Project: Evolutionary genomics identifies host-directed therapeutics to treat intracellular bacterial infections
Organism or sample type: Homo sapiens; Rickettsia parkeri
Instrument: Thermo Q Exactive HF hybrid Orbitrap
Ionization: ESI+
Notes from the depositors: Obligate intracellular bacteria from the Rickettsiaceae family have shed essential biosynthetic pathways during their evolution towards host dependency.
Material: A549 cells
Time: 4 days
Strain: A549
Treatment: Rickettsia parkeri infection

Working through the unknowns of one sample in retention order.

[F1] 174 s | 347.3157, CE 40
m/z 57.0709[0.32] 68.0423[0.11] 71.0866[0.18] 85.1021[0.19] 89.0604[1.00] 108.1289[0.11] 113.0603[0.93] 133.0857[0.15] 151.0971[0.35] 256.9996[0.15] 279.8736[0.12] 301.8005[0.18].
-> [M+H]+ of C20H42O4; a weak lead is 2-[2-(2-tetradecoxyethoxy)ethoxy]ethanol, CCCCCCCCCCCCCCOCCOCCOCCO or something close to it. Class: Organooxygen compounds.
Candidates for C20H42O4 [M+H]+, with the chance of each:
2-[2-(2-tetradecoxyethoxy)ethoxy]ethanol, CCCCCCCCCCCCCCOCCOCCOCCO, p=66%
not listed, p=34%
Peak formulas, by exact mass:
57.0709: C4H9+
71.0866: C5H11+
85.1021: C6H13+
113.0603: C6H9O2+
151.0971: C6H15O4+

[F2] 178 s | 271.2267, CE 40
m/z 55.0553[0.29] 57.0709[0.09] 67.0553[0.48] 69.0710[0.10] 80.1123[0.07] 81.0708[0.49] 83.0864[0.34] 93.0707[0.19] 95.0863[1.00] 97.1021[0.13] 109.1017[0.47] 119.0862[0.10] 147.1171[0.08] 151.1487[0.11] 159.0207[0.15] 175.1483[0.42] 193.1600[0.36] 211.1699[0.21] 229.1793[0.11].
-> Likely formula C16H30O3 ([M+H]+, ion C16H31O3+).
Peak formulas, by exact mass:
55.0553: C4H7+
57.0709: C4H9+
67.0553: C5H7+
69.0710: C5H9+
81.0708: C6H9+
83.0864: C6H11+
93.0707: C7H9+
95.0863: C7H11+
97.1021: C7H13+
109.1017: C8H13+
119.0862: C9H11+
147.1171: C11H15+
151.1487: C11H19+
175.1483: C13H19+
193.1600: C13H21O+
211.1699: C13H23O2+

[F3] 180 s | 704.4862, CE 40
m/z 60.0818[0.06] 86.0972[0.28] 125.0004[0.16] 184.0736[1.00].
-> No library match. Tentative formulas, best first: C37H71NO9P+ (80% of fragment height). The first would be C37H70NO9P as [M+H]+. Under C37H71NO9P+: main product ions: 184.0736 C5H15NO4P+, 125.0004 C2H6O4P+, 86.0972 C5H12N+, 60.0818 C3H10N+.

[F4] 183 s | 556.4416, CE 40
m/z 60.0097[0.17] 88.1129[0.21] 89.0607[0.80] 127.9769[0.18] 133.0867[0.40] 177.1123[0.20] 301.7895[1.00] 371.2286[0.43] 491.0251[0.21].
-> Best ion formula, uncertain: C28H62NO9+.

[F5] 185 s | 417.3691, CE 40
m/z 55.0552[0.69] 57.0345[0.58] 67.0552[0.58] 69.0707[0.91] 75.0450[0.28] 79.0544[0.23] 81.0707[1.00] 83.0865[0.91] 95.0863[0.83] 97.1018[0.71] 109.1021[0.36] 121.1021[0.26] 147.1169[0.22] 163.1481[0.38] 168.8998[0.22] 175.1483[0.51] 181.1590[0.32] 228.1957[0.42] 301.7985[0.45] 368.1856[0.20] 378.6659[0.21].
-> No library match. Formula: undetermined. Small ions: 121.1021 C9H13+, 109.1021 C8H13+, 97.1018 C7H13+, 95.0863 C7H11+, 83.0865 C6H11+, 81.0707 C6H9+, 79.0544 C6H7+, 75.0450 C3H7O2+, 69.0707 C5H9+.

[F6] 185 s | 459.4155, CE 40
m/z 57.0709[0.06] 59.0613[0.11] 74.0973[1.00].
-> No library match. Tentative formulas, best first: C26H55N2O4+ (51% of fragment height). Small ions: 74.0973 C4H12N+.

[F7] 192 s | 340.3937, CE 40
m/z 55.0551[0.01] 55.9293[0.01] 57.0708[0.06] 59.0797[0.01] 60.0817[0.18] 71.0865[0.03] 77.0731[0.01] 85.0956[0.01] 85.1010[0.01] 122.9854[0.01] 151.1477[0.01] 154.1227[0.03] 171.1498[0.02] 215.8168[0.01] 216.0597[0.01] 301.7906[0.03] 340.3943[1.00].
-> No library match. Formula: undetermined. Small ions: 71.0865 C5H11+, 55.0551 C4H7+.

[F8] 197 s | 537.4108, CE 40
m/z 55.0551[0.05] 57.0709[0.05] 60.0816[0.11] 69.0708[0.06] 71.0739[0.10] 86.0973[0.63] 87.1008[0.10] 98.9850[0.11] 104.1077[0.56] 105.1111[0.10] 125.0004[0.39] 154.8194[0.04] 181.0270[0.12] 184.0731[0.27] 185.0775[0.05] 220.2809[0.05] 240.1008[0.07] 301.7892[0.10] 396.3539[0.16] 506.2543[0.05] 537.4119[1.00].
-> Probably LPC O-20:1, C28H58NO6P, as [M+H]+. What was isolated is the M+1 isotope of that ion.

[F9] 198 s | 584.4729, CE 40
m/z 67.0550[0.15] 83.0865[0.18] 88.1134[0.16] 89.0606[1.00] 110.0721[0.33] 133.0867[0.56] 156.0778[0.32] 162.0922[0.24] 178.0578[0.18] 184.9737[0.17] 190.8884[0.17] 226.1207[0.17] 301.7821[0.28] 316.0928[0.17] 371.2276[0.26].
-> Best ion formula, uncertain: C30H66NO9+. A better scan would help confirm this.
Peak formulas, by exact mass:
67.0550: C5H7+
83.0865: C6H11+
89.0606: C4H9O2+
133.0867: C6H13O3+
162.0922: C10H12NO+
226.1207: C12H18O4+•

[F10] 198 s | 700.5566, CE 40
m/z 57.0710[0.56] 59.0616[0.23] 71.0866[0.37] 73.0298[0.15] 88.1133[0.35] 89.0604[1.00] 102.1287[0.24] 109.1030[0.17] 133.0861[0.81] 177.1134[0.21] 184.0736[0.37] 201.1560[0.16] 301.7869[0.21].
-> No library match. Formula: undetermined. Small ions: 102.1287 C6H16N+, 89.0604 C4H9O2+. Commonly read as 89.0604 (polyethylene glycol unit), though other structures fit.

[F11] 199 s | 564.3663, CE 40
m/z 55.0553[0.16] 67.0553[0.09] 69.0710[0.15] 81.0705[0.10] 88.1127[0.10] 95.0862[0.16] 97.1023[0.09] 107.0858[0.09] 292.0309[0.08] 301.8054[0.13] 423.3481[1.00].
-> Composition C28H55NO8P+; not identified further.

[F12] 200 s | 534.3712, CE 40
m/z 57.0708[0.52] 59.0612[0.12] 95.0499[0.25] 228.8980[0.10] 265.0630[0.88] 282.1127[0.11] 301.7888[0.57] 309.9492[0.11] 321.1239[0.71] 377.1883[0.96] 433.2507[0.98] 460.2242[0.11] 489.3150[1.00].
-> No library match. Formula: undetermined. Small ions: 95.0499 C6H7O+, 59.0612 C2H7N2+.

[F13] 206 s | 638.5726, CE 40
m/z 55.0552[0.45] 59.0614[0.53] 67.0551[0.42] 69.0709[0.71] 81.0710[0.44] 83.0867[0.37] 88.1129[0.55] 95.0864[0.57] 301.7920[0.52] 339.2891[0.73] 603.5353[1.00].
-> Composition C39H76NO5+; not identified further. Class: Glycerolipids.
Peak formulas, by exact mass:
55.0552: C4H7+
67.0551: C5H7+
69.0709: C5H9+
81.0710: C6H9+
83.0867: C6H11+
95.0864: C7H11+

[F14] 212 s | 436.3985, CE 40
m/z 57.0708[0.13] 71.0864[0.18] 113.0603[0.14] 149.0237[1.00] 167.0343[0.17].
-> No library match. Formula: undetermined. Small ions: 113.0603 C6H9O2+, 71.0864 C5H11+. The spectrum may be mixed.

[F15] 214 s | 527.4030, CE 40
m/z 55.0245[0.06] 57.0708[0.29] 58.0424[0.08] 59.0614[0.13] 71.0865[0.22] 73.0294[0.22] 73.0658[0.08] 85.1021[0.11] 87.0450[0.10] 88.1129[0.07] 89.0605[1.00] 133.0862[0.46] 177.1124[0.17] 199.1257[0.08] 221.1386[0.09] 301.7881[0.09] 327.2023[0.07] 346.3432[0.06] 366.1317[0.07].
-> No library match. Formula: undetermined. Small ions: 89.0605 C4H9O2+, 88.1129 C5H14N+, 87.0450 C4H7O2+, 85.1021 C6H13+. Commonly read as 89.0605 (polyethylene glycol unit), though other structures fit.

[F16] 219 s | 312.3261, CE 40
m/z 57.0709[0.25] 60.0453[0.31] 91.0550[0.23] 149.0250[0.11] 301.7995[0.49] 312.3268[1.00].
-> Likely formula C20H41NO ([M+H]+, ion C20H42NO+).

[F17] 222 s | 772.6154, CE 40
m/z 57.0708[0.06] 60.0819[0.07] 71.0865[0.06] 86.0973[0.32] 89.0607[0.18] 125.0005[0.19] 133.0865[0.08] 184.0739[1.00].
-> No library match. Formula: undetermined. Small ions: 133.0865 C6H13O3+, 89.0607 C4H9O2+, 86.0973 C5H12N+. Commonly read as 89.0607 (polyethylene glycol unit), though other structures fit. The spectrum may be mixed.

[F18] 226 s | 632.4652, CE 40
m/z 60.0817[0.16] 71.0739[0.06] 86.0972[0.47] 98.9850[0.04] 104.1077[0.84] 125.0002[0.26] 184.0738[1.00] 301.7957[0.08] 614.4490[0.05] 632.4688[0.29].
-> Probably LPC 26:2, C34H66NO7P, as [M+H]+.
Peak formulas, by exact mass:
60.0817: C3H10N+
86.0972: C5H12N+
98.9850: H4O4P+
104.1077: C5H14NO+
125.0002: C2H6O4P+
184.0738: C5H15NO4P+
632.4688: C34H67NO7P+ (precursor)

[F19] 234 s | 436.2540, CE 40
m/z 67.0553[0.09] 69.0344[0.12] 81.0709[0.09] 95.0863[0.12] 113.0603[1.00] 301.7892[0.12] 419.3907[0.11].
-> Likely formula C20H34O9 ([M+NH4]+, ion C20H38NO9+). Class: Carboxylic acids and derivatives. The spectrum may be mixed.
Candidates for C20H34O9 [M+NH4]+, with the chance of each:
C=C(C)C(=O)OCCOCCOCCOCCOCCOCCOC(=O)C(=C)C, p=54%
not listed, p=46%
Peak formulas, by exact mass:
67.0553: C5H7+
69.0344: C4H5O+
81.0709: C6H9+
95.0863: C7H11+
113.0603: C6H9O2+

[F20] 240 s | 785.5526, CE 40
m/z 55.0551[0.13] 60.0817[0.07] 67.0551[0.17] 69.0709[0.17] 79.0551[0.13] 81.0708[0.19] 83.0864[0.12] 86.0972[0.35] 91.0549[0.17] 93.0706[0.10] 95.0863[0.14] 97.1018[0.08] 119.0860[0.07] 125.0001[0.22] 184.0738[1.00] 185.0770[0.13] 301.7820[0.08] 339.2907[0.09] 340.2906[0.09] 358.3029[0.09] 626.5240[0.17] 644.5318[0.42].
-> Best ion formula, uncertain: C43H79NO9P+. What was isolated is the M+1 isotope of that ion.

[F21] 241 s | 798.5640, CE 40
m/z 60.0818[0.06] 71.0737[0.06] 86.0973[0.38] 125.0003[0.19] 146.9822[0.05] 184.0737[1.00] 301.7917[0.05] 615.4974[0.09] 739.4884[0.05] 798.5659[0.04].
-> Best ion formula, uncertain: C42H82NNaO9P+. This ion alone may not settle the call.
Peak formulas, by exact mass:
60.0818: C3H10N+
86.0973: C5H12N+
146.9822: C2H5NaO4P+
798.5659: C42H82NNaO9P+ (precursor)

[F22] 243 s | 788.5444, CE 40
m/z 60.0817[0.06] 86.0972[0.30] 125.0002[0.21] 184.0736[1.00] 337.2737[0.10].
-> Probably PS 36:2, C42H78NO10P, as [M+H]+. The spectrum may be mixed.
Peak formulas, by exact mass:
60.0817: C3H10N+
86.0972: C5H12N+
125.0002: C2H6O4P+
184.0736: C5H15NO4P+
